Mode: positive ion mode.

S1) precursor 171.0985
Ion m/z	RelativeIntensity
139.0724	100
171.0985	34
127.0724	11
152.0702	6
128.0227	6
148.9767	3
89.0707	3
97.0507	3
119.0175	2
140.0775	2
[M+H]+ of C5H10N6O, probably 2-N-(methoxymethyl)-1,3,5-triazine-2,4,6-triamine, COCNc1nc(N)nc(N)n1. Confidence 0.73. RT = 0.3 min.
Possible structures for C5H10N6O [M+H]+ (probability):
2-N-(methoxymethyl)-1,3,5-triazine-2,4,6-triamine, COCNc1nc(N)nc(N)n1, p=0.73
not listed, p=0.27

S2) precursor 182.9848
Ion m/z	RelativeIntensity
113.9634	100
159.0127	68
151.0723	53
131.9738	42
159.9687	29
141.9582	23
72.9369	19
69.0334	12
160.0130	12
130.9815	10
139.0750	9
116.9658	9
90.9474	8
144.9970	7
Probably not a sample metabolite as such: iron adduct ion, FeC5H7N2O2+. Confidence 0.93. RT = 0.3 min

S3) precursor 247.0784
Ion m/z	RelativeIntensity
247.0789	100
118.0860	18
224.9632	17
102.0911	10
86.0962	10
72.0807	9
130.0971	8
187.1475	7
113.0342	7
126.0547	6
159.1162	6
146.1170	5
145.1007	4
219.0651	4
Fragments with one fitting formula: 159.1162 C12H15+, 145.1007 C11H13+, 126.0547 C6H8NO2+, 113.0342 C4H5N2O2+, 72.0807 C4H10N+. No confident formula. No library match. RT = 0.3 min

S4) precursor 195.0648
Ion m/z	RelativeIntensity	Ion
153.0905	100
125.0230	54	C6H5O3+ loss of C4H6O
137.0593	52	C8H9O2+ loss of C2H2O2
181.0853	48
142.0495	46
139.0386	40	C7H7O3+ loss of C3H4O
125.0593	33	C7H9O2+ loss of C3H2O2
180.1013	30
139.0749	27	C8H11O2+ loss of C2O2
109.0645	22	C7H9O+ loss of C3H2O3
81.0697	20	C6H9+
115.0386	18	C5H7O3+ loss of C5H4O
111.0801	16	C7H11O+ loss of C3O3
97.0281	13	C5H5O2+ loss of C5H6O2
Ion C10H11O4+, likely [M+H]+ of C10H10O4; structure open. Confidence 0.80. RT = 0.3 min

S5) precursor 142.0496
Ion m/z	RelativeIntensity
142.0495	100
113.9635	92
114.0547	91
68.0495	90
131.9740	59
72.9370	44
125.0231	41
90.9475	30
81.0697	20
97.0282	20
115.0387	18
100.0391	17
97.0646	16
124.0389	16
Best ion formula, uncertain: C6H8NO3+. RT = 0.3 min

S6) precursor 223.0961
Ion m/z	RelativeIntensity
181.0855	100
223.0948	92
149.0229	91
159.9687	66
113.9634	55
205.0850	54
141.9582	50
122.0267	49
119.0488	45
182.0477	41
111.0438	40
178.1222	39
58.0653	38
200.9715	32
Ion C12H15O4+, likely [M+H]+ of C12H14O4; structure open. RT = 0.4 min

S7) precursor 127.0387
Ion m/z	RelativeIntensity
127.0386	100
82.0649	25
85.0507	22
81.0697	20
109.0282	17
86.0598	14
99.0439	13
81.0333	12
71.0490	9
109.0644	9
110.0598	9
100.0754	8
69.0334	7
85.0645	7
Losses from the precursor: H2O to 109.0282, CO to 99.0439, CH2O2 to 81.0333. Fragments with one fitting formula: 109.0282 C6H5O2+, 99.0439 C5H7O2+, 81.0333 C5H5O+, 71.0490 C4H7O+, 69.0334 C4H5O+. No confident formula. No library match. RT = 0.4 min

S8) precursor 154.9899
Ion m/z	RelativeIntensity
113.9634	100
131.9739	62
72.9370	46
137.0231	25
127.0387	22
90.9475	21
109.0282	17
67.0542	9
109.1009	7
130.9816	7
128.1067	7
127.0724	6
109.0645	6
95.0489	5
Probably not a sample metabolite as such: iron adduct ion, FeC4H7N2O+. Confidence 0.93. RT = 0.4 min

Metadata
Species: Alternaria
Mass spectrometer: Q Exactive
Preparation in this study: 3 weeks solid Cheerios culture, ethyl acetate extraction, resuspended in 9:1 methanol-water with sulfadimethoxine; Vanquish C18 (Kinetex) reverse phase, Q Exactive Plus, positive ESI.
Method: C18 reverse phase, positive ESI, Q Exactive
Material: fungal culture extract
Time: 3 weeks
Extract: ethyl acetate
Project: Chemical and Genetic Fungal Diversity
Tags: LCMS, ALTERNARIA
